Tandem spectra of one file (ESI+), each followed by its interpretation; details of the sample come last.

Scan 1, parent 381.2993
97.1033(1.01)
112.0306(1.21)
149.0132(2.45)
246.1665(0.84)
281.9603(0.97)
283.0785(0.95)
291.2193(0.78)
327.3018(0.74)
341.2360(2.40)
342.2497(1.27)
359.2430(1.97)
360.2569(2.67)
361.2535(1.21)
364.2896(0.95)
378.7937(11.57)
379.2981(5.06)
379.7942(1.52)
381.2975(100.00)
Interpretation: The ion is C21H42NaO4+. Another ion of the same compound would help confirm this. RT 623 s.

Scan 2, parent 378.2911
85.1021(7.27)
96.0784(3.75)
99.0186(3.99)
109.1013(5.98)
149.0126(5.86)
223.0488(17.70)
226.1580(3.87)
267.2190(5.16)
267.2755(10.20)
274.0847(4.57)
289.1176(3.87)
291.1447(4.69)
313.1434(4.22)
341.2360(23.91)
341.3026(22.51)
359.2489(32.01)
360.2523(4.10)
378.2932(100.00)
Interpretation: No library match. Formula: undetermined. Low-mass fragments fit 109.1013 C8H13+, 85.1021 C6H13+. RT 626 s.

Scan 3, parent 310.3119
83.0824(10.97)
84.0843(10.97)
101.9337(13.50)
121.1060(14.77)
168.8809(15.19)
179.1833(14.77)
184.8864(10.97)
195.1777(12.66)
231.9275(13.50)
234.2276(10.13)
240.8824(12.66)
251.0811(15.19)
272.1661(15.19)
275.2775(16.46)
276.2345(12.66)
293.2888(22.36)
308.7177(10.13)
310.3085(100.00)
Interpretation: The ion is C20H40NO+. A better scan would help confirm this. RT 627 s.

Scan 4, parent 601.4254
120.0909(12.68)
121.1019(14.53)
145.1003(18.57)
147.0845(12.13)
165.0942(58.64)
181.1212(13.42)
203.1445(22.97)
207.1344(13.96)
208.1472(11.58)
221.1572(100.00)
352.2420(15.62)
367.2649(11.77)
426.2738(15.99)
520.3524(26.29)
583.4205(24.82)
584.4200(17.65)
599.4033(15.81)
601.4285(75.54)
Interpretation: Tentative composition C40H57O4+. RT 627 s.

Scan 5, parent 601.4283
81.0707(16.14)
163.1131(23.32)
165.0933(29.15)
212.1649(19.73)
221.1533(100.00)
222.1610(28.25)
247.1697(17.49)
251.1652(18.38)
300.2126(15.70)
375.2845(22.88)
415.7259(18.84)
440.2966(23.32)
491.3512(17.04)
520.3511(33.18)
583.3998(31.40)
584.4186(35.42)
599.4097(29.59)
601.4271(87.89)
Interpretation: Tentative composition C40H57O4+. A better scan would help confirm this. RT 628 s.

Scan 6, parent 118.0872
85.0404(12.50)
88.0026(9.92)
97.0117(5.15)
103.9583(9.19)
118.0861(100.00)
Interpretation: The ion is C5H12NO2+. A better scan would help confirm this. RT 636 s.

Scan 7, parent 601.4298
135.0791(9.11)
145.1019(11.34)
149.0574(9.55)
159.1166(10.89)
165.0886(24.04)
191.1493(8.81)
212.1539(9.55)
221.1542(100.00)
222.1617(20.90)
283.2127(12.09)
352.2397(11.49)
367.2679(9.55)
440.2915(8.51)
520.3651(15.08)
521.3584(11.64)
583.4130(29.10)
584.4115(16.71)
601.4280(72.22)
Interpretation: Tentative composition C40H57O4+. A better scan would help confirm this. RT 639 s.
Fragment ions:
  135.0791: C9H11O+
  145.1019: C11H13+
  159.1166: C12H15+
  221.1542: C14H21O2+
  521.3584: C34H49O4+ (loss of C6H8)
  583.4130: C40H55O3+ (loss of H2O)
  601.4280: C40H57O4+ (precursor)

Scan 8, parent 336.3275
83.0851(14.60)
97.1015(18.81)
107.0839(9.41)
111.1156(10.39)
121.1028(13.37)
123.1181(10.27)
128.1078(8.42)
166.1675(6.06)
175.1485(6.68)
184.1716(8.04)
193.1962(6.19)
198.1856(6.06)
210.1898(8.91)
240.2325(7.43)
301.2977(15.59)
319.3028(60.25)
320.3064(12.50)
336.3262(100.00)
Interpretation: The ion is C22H42NO+. A better scan would help confirm this. RT 639 s.

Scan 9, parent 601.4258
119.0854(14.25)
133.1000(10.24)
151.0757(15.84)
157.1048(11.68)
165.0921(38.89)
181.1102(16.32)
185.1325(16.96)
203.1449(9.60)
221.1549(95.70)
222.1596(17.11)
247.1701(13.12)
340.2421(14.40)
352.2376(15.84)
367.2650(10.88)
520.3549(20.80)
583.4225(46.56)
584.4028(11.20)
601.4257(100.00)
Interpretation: Tentative composition C40H57O4+. RT 639 s.
Fragment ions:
  119.0854: C9H11+
  133.1000: C10H13+
  151.0757: C9H11O2+
  165.0921: C10H13O2+
  185.1325: C14H17+
  221.1549: C14H21O2+
  247.1701: C16H23O2+
  367.2650: C25H35O2+
  601.4257: C40H57O4+ (precursor)

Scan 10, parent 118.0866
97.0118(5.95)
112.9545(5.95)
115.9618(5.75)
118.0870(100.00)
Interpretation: Tentative composition C5H12NO2+. RT 640 s.

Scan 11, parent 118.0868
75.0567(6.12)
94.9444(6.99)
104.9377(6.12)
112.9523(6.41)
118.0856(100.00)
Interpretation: Tentative composition C5H12NO2+. RT 640 s.

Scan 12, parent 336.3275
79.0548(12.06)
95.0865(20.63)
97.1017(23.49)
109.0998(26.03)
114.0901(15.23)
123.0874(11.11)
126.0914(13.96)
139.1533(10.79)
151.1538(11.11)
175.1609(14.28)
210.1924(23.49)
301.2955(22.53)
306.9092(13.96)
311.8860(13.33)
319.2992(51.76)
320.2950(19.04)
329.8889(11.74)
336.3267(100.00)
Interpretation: Tentative composition C22H42NO+. RT 641 s.
Fragment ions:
  79.0548: C6H7+
  95.0865: C7H11+
  97.1017: C7H13+
  109.0998: C8H13+
  114.0901: C6H12NO+
  126.0914: C7H12NO+
  319.2992: C22H39O+ (loss of NH3)
  320.2950: C21H38NO+ (loss of CH4)
  336.3267: C22H42NO+ (precursor)

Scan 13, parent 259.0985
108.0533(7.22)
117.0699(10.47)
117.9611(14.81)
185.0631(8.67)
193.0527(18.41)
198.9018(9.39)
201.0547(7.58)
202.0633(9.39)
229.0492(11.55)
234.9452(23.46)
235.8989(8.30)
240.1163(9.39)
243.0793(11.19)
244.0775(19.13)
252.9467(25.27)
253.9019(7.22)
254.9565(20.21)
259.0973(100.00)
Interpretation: The ion is C15H15O4+. A better scan would help confirm this. RT 642 s.

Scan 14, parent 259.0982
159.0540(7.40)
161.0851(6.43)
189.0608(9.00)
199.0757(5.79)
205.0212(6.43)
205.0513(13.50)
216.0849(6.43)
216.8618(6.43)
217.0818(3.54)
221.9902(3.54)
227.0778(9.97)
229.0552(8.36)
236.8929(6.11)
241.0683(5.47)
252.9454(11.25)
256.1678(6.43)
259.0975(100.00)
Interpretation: The ion is C15H15O4+. A better scan would help confirm this. RT 644 s.

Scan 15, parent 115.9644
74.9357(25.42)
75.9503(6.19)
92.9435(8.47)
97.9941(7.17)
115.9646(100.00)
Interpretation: Reads as inorganic or metal-containing ion. A better scan would help confirm this. RT 652 s.

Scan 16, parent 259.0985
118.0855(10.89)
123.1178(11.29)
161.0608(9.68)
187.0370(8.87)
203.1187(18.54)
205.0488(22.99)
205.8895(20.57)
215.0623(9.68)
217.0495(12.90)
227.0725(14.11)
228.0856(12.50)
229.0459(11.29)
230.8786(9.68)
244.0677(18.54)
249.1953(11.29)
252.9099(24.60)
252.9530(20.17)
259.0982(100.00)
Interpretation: The ion is C15H15O4+. A better scan would help confirm this. RT 652 s.

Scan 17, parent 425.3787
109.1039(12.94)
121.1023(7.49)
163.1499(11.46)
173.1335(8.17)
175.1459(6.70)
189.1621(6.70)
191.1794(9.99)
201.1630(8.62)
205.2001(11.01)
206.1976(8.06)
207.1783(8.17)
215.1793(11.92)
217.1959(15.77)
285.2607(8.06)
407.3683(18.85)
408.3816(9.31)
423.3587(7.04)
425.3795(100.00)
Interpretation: The ion is C30H49O+. RT 655 s.

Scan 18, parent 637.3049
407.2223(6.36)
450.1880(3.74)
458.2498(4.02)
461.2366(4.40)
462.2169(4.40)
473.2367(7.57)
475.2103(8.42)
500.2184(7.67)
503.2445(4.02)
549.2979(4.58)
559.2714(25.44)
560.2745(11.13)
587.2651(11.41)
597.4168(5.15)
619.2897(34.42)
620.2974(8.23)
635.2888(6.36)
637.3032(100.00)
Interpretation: Tentative composition C37H41N4O6+. A better scan would help confirm this. RT 656 s.
Fragment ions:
  450.1880: C26H28NO6+
  559.2714: C35H35N4O3+ (loss of C2H6O3)
  587.2651: C36H35N4O4+ (loss of CH6O2)
  619.2897: C37H39N4O5+ (loss of H2O)
  637.3032: C37H41N4O6+ (precursor)

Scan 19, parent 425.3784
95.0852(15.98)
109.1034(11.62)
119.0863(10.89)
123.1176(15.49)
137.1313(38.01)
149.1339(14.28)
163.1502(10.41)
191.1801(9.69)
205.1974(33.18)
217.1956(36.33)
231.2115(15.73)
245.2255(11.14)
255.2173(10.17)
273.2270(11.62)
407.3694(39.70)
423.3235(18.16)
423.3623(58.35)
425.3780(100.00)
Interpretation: The ion is C30H49O+. RT 657 s.

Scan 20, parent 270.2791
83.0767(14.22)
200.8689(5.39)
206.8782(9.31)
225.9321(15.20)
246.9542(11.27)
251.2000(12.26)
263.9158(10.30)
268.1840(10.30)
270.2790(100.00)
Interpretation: Tentative composition C17H36NO+. A better scan would help confirm this. RT 658 s.

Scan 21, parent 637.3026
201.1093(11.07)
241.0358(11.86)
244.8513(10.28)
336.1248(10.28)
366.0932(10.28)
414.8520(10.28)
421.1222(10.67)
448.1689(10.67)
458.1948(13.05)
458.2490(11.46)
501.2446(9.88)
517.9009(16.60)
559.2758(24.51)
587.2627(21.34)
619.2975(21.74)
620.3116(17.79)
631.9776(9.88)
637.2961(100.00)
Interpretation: Tentative composition C37H41N4O6+. A better scan would help confirm this. RT 659 s.
Fragment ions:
  448.1689: C28H22N3O3+
  458.1948: C28H28NO5+
  559.2758: C33H39N2O6+ (loss of C4H2N2)
  587.2627: C36H35N4O4+ (loss of CH6O2)
  637.2961: C37H41N4O6+ (precursor)

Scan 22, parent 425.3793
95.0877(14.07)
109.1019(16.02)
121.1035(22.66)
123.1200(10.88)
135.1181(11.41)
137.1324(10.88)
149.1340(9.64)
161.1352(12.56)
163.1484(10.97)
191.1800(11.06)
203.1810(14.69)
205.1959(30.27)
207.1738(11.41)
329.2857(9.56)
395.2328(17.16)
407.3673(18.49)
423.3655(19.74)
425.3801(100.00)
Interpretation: The ion is C30H49O+. A better scan would help confirm this. RT 663 s.

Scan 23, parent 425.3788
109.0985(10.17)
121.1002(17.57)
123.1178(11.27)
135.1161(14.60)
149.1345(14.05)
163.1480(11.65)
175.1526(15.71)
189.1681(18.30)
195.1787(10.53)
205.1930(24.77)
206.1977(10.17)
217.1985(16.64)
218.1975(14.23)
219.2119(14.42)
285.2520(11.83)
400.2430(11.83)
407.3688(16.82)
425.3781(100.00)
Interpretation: The ion is C30H49O+. RT 665 s.

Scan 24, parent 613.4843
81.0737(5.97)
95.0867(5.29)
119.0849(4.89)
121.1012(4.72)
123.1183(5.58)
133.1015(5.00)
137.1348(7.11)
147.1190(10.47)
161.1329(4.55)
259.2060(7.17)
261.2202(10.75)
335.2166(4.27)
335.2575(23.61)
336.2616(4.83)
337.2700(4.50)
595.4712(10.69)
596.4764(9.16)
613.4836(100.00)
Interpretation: Ion C39H65O5+, likely [M+H]+ of C39H64O5; structure open. RT 669 s.
Fragment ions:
  95.0867: C7H11+
  119.0849: C9H11+
  121.1012: C9H13+
  133.1015: C10H13+
  161.1329: C12H17+
  259.2060: C18H27O+
  261.2202: C18H29O+
  335.2575: C21H35O3+
  595.4712: C39H63O4+ (loss of H2O)
  613.4836: C39H65O5+ (precursor)

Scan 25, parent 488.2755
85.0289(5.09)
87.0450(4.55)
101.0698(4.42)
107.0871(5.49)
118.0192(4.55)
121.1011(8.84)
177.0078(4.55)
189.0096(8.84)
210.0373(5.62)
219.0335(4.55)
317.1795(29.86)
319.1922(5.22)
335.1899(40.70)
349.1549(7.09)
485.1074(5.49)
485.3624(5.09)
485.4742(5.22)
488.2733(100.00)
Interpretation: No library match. Formula: undetermined. Low-mass fragments fit 121.1011 C9H13+, 101.0698 C4H9N2O+, 87.0450 C4H7O2+, 85.0289 C4H5O2+. RT 670 s.

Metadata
Species: Citrus sinensis
Acquired on: maXis 4G
Preparation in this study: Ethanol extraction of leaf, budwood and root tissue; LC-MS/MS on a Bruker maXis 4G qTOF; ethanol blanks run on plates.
Extract: ethanol
Setting: orchard grove
Disease rating: 1
Strain: Hamlin scion
Health: Survivor
Material: Leaf
Genotype: rootstock Swingle
Project: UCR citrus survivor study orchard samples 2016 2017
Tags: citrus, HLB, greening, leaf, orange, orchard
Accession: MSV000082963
